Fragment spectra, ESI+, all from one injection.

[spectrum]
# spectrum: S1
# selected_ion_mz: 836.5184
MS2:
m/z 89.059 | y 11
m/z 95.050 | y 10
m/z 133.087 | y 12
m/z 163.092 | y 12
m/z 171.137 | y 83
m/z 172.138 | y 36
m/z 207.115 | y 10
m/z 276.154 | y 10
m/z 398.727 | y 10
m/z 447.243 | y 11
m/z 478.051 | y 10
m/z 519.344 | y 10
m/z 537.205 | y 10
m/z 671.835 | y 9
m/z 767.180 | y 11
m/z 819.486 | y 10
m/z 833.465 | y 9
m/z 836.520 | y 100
Low-mass fragments fit 95.050 C6H7O+, 89.059 C4H9O2+. Eluted at 310 s.

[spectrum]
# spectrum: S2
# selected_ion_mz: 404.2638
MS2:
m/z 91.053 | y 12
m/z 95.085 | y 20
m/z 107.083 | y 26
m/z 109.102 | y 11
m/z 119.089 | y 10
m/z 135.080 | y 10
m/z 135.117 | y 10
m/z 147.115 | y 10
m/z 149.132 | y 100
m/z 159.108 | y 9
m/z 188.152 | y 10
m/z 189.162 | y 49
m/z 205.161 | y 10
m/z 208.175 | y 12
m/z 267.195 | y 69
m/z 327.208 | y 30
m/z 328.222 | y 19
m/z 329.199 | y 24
C20H38NO7+; most likely C20H34O7 as [M+NH4]+. No structure assigned. This scan alone may not settle the call. Confidence 0.71. Eluted at 316 s.
Peak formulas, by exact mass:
95.085: C7H11+
135.080: C9H11O+
135.117: C10H15+
147.115: C11H15+
149.132: C11H17+
267.195: C16H27O3+

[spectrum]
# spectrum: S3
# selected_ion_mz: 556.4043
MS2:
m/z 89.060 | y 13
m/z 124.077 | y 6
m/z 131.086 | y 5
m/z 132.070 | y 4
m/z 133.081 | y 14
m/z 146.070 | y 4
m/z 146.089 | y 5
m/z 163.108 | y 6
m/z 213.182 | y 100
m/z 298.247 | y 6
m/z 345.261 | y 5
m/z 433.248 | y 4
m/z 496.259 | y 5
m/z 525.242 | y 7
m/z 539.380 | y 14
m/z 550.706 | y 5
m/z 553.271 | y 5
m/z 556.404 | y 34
Ion formula C27H58NO10+; adduct and structure open. This scan alone may not settle the call. Some main peaks are unassigned, so the spectrum may be mixed. Eluted at 360 s.

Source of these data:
Organism: Homo sapiens
Instrument: maXis
Study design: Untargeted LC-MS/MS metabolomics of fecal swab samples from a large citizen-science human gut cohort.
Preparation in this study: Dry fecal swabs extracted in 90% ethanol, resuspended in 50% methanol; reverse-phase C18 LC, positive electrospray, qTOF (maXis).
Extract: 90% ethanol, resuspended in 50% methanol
Material: feces
Clinical group: unhealthy (not otherwise specified)
Study: AmericanGut3K dataset
